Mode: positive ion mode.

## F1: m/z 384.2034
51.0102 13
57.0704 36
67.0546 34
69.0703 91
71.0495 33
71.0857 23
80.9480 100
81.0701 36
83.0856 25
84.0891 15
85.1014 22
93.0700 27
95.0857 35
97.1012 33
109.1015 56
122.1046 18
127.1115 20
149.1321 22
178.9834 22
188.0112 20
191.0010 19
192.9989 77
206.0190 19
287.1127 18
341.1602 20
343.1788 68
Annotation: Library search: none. No formula scored well. Fragments with one fitting formula: 149.1321 C11H17+, 127.1115 C8H15O+, 109.1015 C8H13+, 97.1012 C7H13+, 95.0857 C7H11+, 93.0700 C7H9+, 85.1014 C6H13+, 83.0856 C6H11+, 81.0701 C6H9+, 71.0857 C5H11+, 71.0495 C4H7O+, 69.0703 C5H9+, 67.0546 C5H7+, 57.0704 C4H9+. It comes off at 8.9 min.

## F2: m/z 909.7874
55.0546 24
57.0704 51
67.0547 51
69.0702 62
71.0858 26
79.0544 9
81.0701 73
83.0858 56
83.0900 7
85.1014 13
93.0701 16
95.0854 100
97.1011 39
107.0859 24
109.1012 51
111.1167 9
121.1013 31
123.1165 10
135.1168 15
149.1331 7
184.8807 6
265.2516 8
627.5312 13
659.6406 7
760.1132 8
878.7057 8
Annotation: Likely formula C57H106O6 ([M+Na]+, ion C57H106NaO6+). Class: Glycerolipids. Confidence 0.89. It comes off at 11.2 min.
Peak formulas, by exact mass: 627.5312: C39H72NaO4+ | 265.2516: C18H33O+ | 149.1331: C11H17+ | 135.1168: C10H15+ | 123.1165: C9H15+ | 121.1013: C9H13+ | 111.1167: C8H15+ | 109.1012: C8H13+ | 107.0859: C8H11+ | 97.1011: C7H13+ | 95.0854: C7H11+ | 93.0701: C7H9+ | 85.1014: C6H13+ | 83.0858: C6H11+ | 81.0701: C6H9+ | 79.0544: C6H7+ | 71.0858: C5H11+ | 69.0702: C5H9+ | 67.0547: C5H7+ | 57.0704: C4H9+ | 55.0546: C4H7+

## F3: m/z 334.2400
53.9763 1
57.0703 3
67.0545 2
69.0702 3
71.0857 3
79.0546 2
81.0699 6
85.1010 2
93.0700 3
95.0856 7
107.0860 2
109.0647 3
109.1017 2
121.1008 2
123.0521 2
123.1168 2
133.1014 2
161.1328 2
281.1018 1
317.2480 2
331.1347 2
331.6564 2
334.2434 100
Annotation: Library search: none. Candidate ion formulas, none certain: C17H36NO3S+ (83% of fragment height). Fragments with one fitting formula: 161.1328 C12H17+, 133.1014 C10H13+, 123.1168 C9H15+, 121.1008 C9H13+, 109.1017 C8H13+, 109.0647 C7H9O+, 107.0860 C8H11+, 95.0856 C7H11+, 93.0700 C7H9+, 85.1010 C6H13+, 81.0699 C6H9+, 79.0546 C6H7+, 71.0857 C5H11+, 69.0702 C5H9+, 67.0545 C5H7+, 57.0703 C4H9+. It comes off at 8.4 min.

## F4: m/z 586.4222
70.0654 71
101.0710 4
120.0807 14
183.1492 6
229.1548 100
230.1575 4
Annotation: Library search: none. No formula scored well. Fragments with one fitting formula: 120.0807 C8H10N+, 70.0654 C4H8N+. It comes off at 8.3 min.

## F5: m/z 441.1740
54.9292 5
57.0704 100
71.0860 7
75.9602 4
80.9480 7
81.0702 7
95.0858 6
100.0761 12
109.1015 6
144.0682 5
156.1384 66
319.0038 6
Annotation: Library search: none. Candidate ion formulas, none certain: C26H25N4OS+ (79% of fragment height). Fragments with one fitting formula: 156.1384 C9H18NO+, 109.1015 C8H13+, 100.0761 C5H10NO+, 95.0858 C7H11+, 81.0702 C6H9+, 71.0860 C5H11+, 57.0704 C4H9+. It comes off at 9.1 min.

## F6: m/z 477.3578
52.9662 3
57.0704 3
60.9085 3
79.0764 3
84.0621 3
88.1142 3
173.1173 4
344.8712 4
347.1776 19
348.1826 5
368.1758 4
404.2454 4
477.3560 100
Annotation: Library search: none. No formula scored well. Fragments with one fitting formula: 173.1173 C9H17O3+, 57.0704 C4H9+. It comes off at 9.5 min.

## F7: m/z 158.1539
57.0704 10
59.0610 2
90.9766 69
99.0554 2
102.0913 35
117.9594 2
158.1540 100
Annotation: Likely formula C9H19NO ([M+H]+, ion C9H20NO+). It comes off at 11.4 min.

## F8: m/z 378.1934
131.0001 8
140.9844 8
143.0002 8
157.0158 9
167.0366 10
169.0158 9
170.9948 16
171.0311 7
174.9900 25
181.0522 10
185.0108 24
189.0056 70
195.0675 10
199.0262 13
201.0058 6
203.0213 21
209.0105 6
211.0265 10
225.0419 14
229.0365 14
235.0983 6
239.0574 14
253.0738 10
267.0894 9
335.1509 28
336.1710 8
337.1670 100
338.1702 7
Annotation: Reads as metal adduct ion. Confidence 0.69. It comes off at 8.5 min.

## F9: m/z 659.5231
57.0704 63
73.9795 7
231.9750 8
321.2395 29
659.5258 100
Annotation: Tentative composition C39H72NaO6+. Confidence 0.59. It comes off at 10.2 min.
Structure candidates for C39H72O6 [M+Na]+, most likely first: CCCCCCCCC1OC1CCCCCCCC(=O)OCC(C)OC(=O)CCCCCCCC1OC1CCCCCCCC, p=0.27 | other, p=0.73
Peak formulas, by exact mass: 659.5258: precursor | 321.2395: C18H34NaO3+ | 57.0704: C4H9+

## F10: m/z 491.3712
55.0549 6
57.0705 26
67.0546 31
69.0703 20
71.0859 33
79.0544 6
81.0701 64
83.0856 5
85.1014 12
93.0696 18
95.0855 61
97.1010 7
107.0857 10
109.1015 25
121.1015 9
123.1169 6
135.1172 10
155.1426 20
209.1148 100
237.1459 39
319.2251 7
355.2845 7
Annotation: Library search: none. No formula scored well. Fragments with one fitting formula: 135.1172 C10H15+, 123.1169 C9H15+, 121.1015 C9H13+, 109.1015 C8H13+, 107.0857 C8H11+, 97.1010 C7H13+, 95.0855 C7H11+, 93.0696 C7H9+, 85.1014 C6H13+, 83.0856 C6H11+, 81.0701 C6H9+, 79.0544 C6H7+, 71.0859 C5H11+, 69.0703 C5H9+, 67.0546 C5H7+, 57.0705 C4H9+, 55.0549 C4H7+. It comes off at 9.2 min.

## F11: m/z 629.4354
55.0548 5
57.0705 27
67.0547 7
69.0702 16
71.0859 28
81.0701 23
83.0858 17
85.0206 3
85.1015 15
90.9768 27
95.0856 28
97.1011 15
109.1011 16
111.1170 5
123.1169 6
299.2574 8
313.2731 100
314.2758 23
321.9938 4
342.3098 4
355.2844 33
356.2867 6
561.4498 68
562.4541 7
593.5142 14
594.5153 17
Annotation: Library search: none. No formula scored well. Fragments with one fitting formula: 123.1169 C9H15+, 111.1170 C8H15+, 109.1011 C8H13+, 97.1011 C7H13+, 95.0856 C7H11+, 85.1015 C6H13+, 83.0858 C6H11+, 81.0701 C6H9+, 71.0859 C5H11+, 69.0702 C5H9+, 67.0547 C5H7+, 57.0705 C4H9+. It comes off at 10.3 min.

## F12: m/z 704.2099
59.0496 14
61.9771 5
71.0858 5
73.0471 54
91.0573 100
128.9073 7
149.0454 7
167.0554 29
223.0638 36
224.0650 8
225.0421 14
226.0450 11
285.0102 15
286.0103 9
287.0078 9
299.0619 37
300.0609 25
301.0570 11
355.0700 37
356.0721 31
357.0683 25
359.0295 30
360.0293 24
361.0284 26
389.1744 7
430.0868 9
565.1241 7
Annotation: Reads as siloxane background ion. Confidence 0.95. It comes off at 9.6 min.

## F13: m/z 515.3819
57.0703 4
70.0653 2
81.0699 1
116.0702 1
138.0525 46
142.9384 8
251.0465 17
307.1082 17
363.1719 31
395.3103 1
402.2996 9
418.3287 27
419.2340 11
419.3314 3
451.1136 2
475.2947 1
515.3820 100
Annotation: Tentative composition C29H52N2NaO4+. It comes off at 8.7 min.

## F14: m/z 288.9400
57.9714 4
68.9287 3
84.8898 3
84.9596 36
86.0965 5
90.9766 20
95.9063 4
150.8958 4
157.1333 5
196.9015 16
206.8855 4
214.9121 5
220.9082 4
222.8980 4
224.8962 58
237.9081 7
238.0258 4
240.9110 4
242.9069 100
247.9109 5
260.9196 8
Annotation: Reads as inorganic or metal-containing ion. Confidence 0.80. It comes off at 12.1 min.

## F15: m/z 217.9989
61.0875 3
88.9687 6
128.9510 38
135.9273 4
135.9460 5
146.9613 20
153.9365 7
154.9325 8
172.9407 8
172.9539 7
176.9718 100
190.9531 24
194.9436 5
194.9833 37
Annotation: Reads as inorganic or metal-containing ion. Confidence 0.80. It comes off at 12.3 min.

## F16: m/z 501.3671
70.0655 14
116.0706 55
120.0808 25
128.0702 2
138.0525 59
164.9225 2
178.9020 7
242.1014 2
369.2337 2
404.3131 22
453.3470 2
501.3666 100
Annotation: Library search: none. No formula scored well. Fragments with one fitting formula: 120.0808 C8H10N+, 116.0706 C5H10NO2+, 70.0655 C4H8N+. It comes off at 8.6 min.

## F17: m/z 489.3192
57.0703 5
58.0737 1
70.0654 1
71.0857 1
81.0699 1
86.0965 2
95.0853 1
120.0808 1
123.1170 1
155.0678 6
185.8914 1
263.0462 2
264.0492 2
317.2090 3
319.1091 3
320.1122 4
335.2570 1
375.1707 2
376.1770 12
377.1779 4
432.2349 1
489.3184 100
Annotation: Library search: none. No formula scored well. Fragments with one fitting formula: 123.1170 C9H15+, 120.0808 C8H10N+, 95.0853 C7H11+, 86.0965 C5H12N+, 81.0699 C6H9+, 71.0857 C5H11+, 70.0654 C4H8N+, 57.0703 C4H9+. It comes off at 8.4 min.

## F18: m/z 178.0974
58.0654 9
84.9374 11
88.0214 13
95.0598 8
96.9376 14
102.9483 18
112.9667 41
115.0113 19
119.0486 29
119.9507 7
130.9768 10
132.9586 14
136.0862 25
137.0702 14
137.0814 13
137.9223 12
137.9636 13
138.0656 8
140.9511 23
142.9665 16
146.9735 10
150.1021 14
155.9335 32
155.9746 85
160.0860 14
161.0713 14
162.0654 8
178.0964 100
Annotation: Tentative composition C9H12N3O+. This ion alone may not settle the call. It comes off at 11.9 min.

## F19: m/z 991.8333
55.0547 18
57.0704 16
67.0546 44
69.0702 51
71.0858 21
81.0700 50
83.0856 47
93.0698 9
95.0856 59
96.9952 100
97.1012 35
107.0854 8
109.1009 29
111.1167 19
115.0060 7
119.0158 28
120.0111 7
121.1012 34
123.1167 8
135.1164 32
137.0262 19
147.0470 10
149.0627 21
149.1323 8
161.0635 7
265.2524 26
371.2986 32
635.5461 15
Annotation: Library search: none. No formula scored well. Fragments with one fitting formula: 149.1323 C11H17+, 135.1164 C10H15+, 123.1167 C9H15+, 121.1012 C9H13+, 111.1167 C8H15+, 109.1009 C8H13+, 107.0854 C8H11+, 97.1012 C7H13+, 95.0856 C7H11+, 93.0698 C7H9+, 83.0856 C6H11+, 81.0700 C6H9+, 71.0858 C5H11+, 69.0702 C5H9+, 67.0546 C5H7+, 57.0704 C4H9+, 55.0547 C4H7+. It comes off at 8.5 min.

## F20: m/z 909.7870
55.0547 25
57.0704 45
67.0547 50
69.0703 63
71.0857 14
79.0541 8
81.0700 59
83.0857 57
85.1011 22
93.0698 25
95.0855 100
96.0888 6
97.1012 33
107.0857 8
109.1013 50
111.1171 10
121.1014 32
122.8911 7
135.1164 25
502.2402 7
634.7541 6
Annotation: Likely formula C57H106O6 ([M+Na]+, ion C57H106NaO6+). Class: Glycerolipids. Confidence 0.87. It comes off at 10.0 min.
Peak formulas, by exact mass: 135.1164: C10H15+ | 121.1014: C9H13+ | 111.1171: C8H15+ | 109.1013: C8H13+ | 107.0857: C8H11+ | 97.1012: C7H13+ | 95.0855: C7H11+ | 93.0698: C7H9+ | 85.1011: C6H13+ | 83.0857: C6H11+ | 81.0700: C6H9+ | 79.0541: C6H7+ | 71.0857: C5H11+ | 69.0703: C5H9+ | 67.0547: C5H7+ | 57.0704: C4H9+ | 55.0547: C4H7+

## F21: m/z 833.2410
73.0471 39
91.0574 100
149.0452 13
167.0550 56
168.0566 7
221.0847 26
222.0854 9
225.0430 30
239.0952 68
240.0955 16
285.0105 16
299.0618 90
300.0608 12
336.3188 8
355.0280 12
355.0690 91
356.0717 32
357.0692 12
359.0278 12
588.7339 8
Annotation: Reads as siloxane background ion. Confidence 0.95. It comes off at 10.2 min.

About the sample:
Source given for the study: food fermentation metagenome
MS platform: Q Exactive
Preparation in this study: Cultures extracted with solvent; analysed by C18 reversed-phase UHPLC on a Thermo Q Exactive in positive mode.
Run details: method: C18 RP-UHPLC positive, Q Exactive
Title: cheese cultures - Jan 2018
